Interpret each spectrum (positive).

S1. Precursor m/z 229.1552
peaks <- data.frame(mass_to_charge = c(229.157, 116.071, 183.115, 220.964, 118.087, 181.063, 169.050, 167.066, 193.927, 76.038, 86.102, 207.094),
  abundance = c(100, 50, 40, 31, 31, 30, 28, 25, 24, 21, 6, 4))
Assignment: Composition C11H21N2O3+; not identified further. A better scan would help confirm this. Retention time: 1.1 min.

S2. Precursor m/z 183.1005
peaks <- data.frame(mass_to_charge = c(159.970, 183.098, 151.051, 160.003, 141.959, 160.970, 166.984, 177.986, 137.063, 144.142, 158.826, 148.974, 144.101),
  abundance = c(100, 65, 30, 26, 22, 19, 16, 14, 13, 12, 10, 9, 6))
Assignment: Likely inorganic or metal-containing ion. A better scan would help confirm this. Confidence 0.75. Retention time: 1.2 min.

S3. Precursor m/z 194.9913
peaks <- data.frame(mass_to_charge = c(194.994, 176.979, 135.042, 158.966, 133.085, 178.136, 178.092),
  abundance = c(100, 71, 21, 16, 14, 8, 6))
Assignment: Likely inorganic or metal-containing ion. Confidence 0.80. Retention time: 1.2 min.

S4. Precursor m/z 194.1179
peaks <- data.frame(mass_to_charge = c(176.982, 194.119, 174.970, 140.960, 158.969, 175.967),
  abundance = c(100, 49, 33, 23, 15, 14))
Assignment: Tentative composition C11H16NO2+. Some main peaks are unassigned, so the spectrum may be mixed. Retention time: 1.2 min.

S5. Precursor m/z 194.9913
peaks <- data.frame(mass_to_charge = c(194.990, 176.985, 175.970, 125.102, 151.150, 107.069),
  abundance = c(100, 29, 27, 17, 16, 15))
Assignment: Composition C6H4NaO6+; not identified further. A better scan would help confirm this. Retention time: 1.2 min.

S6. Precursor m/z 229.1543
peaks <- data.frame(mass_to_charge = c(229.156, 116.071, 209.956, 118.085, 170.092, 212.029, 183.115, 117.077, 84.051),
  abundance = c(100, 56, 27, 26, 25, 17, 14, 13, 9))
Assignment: C11H21N2O3+; most likely C11H20N2O3 as [M+H]+. No structure assigned. A better scan would help confirm this. Confidence 0.91. Retention time: 1.2 min.
Annotated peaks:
- 116.071 C5H10NO2+
- 118.085 C5H12NO2+
- 183.115 C9H15N2O2+ loss of C2H6O
- 229.156 precursor

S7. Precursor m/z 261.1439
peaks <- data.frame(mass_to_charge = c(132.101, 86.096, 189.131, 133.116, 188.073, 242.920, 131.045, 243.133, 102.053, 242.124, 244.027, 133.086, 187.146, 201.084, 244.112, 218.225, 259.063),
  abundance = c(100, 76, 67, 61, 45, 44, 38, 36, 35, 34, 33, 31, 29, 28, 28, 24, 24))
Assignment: Neutral losses: H2O to 243.133, C5H7NO3 to 132.101. Low-mass fragments fit 102.053 C4H8NO2+, 86.096 C5H12N+. Retention time: 1.2 min.

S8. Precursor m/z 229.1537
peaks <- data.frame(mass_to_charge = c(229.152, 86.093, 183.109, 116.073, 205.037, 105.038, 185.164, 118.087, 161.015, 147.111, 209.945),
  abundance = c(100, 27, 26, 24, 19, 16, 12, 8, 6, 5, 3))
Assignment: Neutral losses: CO2 to 185.164. Low-mass fragments fit 118.087 C5H12NO2+. Retention time: 1.2 min.

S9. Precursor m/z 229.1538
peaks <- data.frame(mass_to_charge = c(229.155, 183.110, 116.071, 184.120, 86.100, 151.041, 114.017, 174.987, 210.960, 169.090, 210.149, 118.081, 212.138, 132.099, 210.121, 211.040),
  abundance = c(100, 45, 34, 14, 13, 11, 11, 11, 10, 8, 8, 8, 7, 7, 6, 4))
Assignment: Composition C11H21N2O3+; not identified further. A better scan would help confirm this. Retention time: 1.3 min.

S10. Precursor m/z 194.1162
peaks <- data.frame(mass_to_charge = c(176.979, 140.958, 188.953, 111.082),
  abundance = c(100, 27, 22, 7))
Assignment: Tentative composition C11H16NO2+. A better scan would help confirm this. Some main peaks are unassigned, so the spectrum may be mixed. Retention time: 1.3 min.

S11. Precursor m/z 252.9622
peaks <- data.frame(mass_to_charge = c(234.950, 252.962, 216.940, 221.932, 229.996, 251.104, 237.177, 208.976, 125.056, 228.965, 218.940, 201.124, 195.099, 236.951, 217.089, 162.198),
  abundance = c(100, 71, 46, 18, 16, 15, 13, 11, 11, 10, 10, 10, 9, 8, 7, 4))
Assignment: Likely inorganic or metal-containing ion. A better scan would help confirm this. Confidence 0.77. Retention time: 1.3 min.

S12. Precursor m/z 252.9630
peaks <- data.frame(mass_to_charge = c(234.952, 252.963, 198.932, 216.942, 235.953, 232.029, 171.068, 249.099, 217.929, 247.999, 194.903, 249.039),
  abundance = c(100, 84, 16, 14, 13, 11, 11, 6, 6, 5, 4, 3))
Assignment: Likely inorganic or metal-containing ion. Confidence 0.80. Retention time: 1.3 min.

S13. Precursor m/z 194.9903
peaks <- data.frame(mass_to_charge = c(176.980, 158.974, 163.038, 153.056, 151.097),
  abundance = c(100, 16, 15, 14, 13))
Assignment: C6H4NaO6+; most likely C6H4O6 as [M+Na]+. No structure assigned. A better scan would help confirm this. Confidence 0.89. Retention time: 1.3 min.
Chance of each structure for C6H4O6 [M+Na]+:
- Tetrahydroxyquinone, O=C1C(O)=C(O)C(=O)C(O)=C1O, p=18%
- 4-hydroxyfuran-2,3-dicarboxylic acid, O=C(O)c1occ(O)c1C(=O)O, p=6%
- 4,5-dihydroxy-6-oxopyran-3-carboxylic acid, O=C(O)c1coc(=O)c(O)c1O, p=4%
- 3-hydroxyfuran-2,4-dicarboxylic acid, O=C(O)c1coc(C(=O)O)c1O (in silico), p=3%
- other, p=69%

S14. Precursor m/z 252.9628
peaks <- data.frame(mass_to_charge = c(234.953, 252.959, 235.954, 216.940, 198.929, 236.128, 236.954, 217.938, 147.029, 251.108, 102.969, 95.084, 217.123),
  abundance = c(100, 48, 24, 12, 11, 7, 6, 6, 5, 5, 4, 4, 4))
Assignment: Likely inorganic or metal-containing ion. Confidence 0.80. Retention time: 1.3 min.

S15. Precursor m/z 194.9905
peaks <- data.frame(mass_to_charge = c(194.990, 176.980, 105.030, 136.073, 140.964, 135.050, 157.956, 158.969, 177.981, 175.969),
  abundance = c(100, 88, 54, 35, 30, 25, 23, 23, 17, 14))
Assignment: Tentative composition C6H4NaO6+. Retention time: 1.3 min.

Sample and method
Sample origin: Homo sapiens
Mass spectrometer: maXis
Sample: material: facial skin swab; method: C18 reverse phase, ESI positive, maXis; extract: ethanol-water 1:1; clinical group: healthy
Dataset: Shiseido skin samples
